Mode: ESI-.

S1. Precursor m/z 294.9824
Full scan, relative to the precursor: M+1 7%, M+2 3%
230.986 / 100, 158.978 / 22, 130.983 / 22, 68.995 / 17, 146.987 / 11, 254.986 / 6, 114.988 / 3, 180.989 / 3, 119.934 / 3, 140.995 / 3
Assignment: Likely inorganic or metal-containing ion. Confidence 0.80. RT = 8.6 min CE 35.

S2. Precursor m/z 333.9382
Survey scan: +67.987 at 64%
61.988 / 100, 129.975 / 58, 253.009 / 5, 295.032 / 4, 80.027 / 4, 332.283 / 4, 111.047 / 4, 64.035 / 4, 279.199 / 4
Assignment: Reads as salt cluster ion (C4NO7F6Na2-). This scan alone may not settle the call. Confidence 0.95. RT = 8.7 min CE 35.

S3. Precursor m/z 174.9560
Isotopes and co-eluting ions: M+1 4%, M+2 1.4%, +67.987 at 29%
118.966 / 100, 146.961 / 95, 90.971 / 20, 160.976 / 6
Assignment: Reads as calcium adduct ion (CaC3H3O6-). Confidence 0.89. RT = 8.7 min CE 35.

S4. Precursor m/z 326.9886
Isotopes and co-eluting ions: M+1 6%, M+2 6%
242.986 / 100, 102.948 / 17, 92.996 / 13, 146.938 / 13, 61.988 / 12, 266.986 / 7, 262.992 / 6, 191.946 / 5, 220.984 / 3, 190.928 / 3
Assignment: Likely inorganic or metal-containing ion. Confidence 0.80. RT = 8.7 min CE 35.

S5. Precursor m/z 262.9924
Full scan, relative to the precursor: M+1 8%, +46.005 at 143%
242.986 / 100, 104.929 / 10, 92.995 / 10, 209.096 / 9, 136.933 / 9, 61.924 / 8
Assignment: [M+Na-2H]- of C6H5F7O2; best candidate, uncertain: 3-3-FTCA, O=C(O)CCC(F)(F)C(F)(F)C(F)(F)F. Another ion of the same compound would help confirm this. Confidence 0.58. RT = 8.7 min CE 35.
Peaks: 242.986 C6H2F6NaO2- (loss of HF)

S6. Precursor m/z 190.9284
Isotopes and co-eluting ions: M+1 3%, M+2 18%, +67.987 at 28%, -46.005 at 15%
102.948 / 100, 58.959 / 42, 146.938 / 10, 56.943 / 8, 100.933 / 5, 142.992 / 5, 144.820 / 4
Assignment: Likely inorganic or metal-containing ion. Confidence 0.80. RT = 8.7 min CE 35.

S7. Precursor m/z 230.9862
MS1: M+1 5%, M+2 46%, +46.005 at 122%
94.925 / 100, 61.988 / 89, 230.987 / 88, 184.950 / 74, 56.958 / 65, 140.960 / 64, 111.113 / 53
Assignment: Likely inorganic or metal-containing ion. Confidence 0.80. RT = 8.8 min CE 35.

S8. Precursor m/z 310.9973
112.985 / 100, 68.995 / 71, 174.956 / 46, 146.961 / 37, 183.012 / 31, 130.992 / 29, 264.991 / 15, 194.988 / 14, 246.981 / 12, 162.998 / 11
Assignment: No confident formula. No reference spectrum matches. The spectrum may be mixed. RT = 8.8 min CE 35.

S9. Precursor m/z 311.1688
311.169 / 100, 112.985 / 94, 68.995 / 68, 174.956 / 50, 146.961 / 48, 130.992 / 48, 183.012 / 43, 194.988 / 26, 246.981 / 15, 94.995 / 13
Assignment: Composition C17H27O3S-; not identified further. This scan alone may not settle the call. Much of the strong signal is not assigned to this ion. The spectrum may be mixed. RT = 8.8 min CE 35.

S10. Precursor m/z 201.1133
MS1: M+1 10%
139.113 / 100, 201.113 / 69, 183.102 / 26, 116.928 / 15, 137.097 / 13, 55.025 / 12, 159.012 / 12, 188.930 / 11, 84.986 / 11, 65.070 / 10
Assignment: C10H17O4-; most likely C10H18O4 as [M-H]-. No structure assigned. This scan alone may not settle the call. Confidence 0.92. RT = 8.8 min CE 35.
Peaks: 137.097 C9H13O- (loss of CH2O2 + H2O); 139.113 C9H15O- (loss of CH2O3); 183.102 C10H15O3- (loss of H2O); 201.113 C10H17O4- precursor
Candidates for C10H18O4 [M-H]-, with the chance of each: Sebacic acid, O=C(O)CCCCCCCCC(=O)O, p=25%; 4,5-dimethyloctanedioic acid, CC(CCC(=O)O)C(C)CCC(=O)O, p=5%; none of these, p=70%

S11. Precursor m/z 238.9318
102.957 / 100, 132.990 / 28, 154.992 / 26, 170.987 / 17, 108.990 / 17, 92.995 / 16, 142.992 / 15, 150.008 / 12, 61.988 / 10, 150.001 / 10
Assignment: Reads as salt cluster ion (C3H3O6ClNa3-). Confidence 0.95. The spectrum may be mixed. RT = 8.8 min CE 35.

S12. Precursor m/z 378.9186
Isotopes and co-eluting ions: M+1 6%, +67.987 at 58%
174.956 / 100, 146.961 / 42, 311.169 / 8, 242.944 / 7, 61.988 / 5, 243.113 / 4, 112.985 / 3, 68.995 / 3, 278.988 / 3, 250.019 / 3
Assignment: Likely inorganic or metal-containing ion. Confidence 0.80. RT = 8.8 min CE 35.

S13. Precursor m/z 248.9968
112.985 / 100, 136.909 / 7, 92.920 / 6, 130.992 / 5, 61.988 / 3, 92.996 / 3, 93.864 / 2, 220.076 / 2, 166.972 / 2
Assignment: Likely inorganic or metal-containing ion. Confidence 0.80. The spectrum may be mixed. RT = 8.8 min CE 35.

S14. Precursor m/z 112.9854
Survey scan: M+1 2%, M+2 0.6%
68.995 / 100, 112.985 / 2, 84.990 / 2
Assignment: [M-H]- of C2HF3O2, probably Trifluoroacetic acid, O=C(O)C(F)(F)F. Confidence 0.81. RT = 8.8 min CE 35.
Peaks: 68.995 CF3- (loss of CO2); 112.985 C2F3O2- precursor
Candidates for C2HF3O2 [M-H]-, with the chance of each: Trifluoroacetic acid, O=C(O)C(F)(F)F, p=81%; none of these, p=19%

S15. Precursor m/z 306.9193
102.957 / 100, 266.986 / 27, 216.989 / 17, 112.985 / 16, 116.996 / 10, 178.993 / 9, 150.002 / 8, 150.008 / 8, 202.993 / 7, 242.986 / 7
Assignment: Reads as salt cluster ion (C4O4ClF6Na2-). This scan alone may not settle the call. Confidence 0.82. The spectrum may be mixed. RT = 8.8 min CE 35.

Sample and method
Species: Vibrio cholerae
Acquired on: Thermo Fusion Orbitrap
Method: rp neg
Strain: N16961 background
Material: bacterial cells
Project: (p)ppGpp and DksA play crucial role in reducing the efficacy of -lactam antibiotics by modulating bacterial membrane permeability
